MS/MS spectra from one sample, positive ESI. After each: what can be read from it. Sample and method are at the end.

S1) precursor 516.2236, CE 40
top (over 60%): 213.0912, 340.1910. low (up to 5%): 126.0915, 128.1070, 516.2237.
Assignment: Tentative composition C27H34NO9+. (p = 0.85).
Peaks: 213.0912 C14H13O2+; 340.1910 C21H26NO3+; 516.2237 C27H34NO9+ (precursor)

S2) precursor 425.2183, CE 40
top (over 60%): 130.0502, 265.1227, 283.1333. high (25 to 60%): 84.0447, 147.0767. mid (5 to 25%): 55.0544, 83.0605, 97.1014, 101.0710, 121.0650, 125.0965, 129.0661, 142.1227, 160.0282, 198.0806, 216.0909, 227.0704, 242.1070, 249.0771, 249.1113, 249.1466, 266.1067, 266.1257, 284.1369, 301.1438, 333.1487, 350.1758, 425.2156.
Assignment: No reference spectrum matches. Tentative formulas, best first: C23H29N4O4+, score 0.17. Small ions: 147.0767 C5H11N2O3+, 142.1227 C8H16NO+, 130.0502 C5H8NO3+, 129.0661 C5H9N2O2+, 125.0965 C8H13O+, 121.0650 C8H9O+, 101.0710 C4H9N2O+, 97.1014 C7H13+, 84.0447 C4H6NO+, 83.0605 C4H7N2+, 55.0544 C4H7+. Often a marker: 84.0447 (glutamate or glutamine fragment); isomers are possible.

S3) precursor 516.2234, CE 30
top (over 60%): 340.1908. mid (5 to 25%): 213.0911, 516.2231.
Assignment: Tentative composition C27H34NO9+. (p = 0.83).
Peaks: 213.0911 C14H13O2+; 340.1908 C21H26NO3+; 516.2231 C27H34NO9+ (precursor)

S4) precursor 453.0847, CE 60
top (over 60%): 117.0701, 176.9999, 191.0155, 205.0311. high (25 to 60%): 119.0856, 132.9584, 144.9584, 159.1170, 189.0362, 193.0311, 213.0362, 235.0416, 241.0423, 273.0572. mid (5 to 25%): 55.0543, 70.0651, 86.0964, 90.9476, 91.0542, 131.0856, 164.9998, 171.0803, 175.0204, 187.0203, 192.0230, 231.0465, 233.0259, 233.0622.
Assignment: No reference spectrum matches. No confident formula. Small ions: 171.0803 C12H11O+, 159.1170 C12H15+, 131.0856 C10H11+, 119.0856 C9H11+, 117.0701 C9H9+, 91.0542 C7H7+, 86.0964 C5H12N+, 70.0651 C4H8N+, 55.0543 C4H7+.

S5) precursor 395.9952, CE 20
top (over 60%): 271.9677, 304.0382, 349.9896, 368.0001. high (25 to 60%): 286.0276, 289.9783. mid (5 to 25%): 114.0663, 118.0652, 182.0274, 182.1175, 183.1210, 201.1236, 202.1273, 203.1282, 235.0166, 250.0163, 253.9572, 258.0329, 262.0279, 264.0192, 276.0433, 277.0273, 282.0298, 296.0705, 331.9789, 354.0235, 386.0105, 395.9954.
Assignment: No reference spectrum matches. No confident formula. Losses from the precursor: CO to 368.0001, CH2O2 to 349.9896, CH2O2 + H2O to 331.9789. Small ions: 118.0652 C8H8N+, 114.0663 C4H8N3O+.

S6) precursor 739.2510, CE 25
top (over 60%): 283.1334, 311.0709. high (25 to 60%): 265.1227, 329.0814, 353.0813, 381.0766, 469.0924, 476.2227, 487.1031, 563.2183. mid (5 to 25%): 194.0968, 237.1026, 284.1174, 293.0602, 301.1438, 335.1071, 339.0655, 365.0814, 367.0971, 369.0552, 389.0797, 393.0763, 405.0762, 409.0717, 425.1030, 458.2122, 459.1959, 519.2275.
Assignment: Tentative composition C40H39N2O12+. (p = 0.56).
Peaks: 194.0968 C14H12N+; 237.1026 C15H13N2O+; 265.1227 C18H17O2+; 283.1334 C18H19O3+; 301.1438 C18H21O4+; 311.0709 C21H11O3+; 329.0814 C21H13O4+; 335.1071 C24H15O2+; 353.0813 C23H13O4+; 365.0814 C24H13O4+; 367.0971 C24H15O4+; 381.0766 C24H13O5+; 393.0763 C25H13O5+; 409.0717 C25H13O6+; 425.1030 C26H17O6+; 458.2122 C32H28NO2+; 459.1959 C32H27O3+; 469.0924 C27H17O8+; 476.2227 C32H30NO3+; 487.1031 C27H19O9+; 519.2275 C33H31N2O4+; 563.2183 C34H31N2O6+

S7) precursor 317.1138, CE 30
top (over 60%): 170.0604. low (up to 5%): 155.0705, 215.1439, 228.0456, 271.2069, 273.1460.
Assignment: Likely formula C16H16N2O5 ([M+H]+, ion C16H17N2O5+). Likely class: Carboxylic acids and derivatives. (p = 0.86).
Peaks: 155.0705 C8H11O3+; 170.0604 C11H8NO+
Structure candidates for C16H16N2O5 [M+H]+, most likely first: 7% 2-[(4-pyrrol-1-ylbenzoyl)amino]pentanedioic acid, O=C(O)CCC(NC(=O)c1ccc(-n2cccc2)cc1)C(=O)O; 6% O=C(O)CCC(NC(=O)C=Cc1c[nH]c2ccccc12)C(=O)O (in silico); 87% not listed

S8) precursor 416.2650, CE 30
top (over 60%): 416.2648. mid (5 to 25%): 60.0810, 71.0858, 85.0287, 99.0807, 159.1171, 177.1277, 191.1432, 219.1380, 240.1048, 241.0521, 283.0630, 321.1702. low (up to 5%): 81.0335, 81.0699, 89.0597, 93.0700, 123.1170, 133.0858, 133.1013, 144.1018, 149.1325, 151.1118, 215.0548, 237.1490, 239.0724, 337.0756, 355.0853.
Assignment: A weak lead: CAR 14:2;O3, C21H37NO7, [M+H]+. A better scan would help confirm this. (p = 0.53).
Peaks: 60.0810 C3H10N+; 71.0858 C5H11+; 81.0335 C5H5O+; 81.0699 C6H9+; 85.0287 C4H5O2+; 89.0597 C4H9O2+; 93.0700 C7H9+; 99.0807 C6H11O+; 123.1170 C9H15+; 133.0858 C6H13O3+; 133.1013 C10H13+; 144.1018 C7H14NO2+; 149.1325 C11H17+; 151.1118 C10H15O+; 159.1171 C12H15+; 177.1277 C12H17O+; 191.1432 C13H19O+; 215.0548 C9H11O6+; 219.1380 C14H19O2+; 237.1490 C14H21O3+; 321.1702 C18H25O5+; 416.2648 C21H38NO7+ (precursor)

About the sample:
Species named by the depositors: Homo sapiens
Data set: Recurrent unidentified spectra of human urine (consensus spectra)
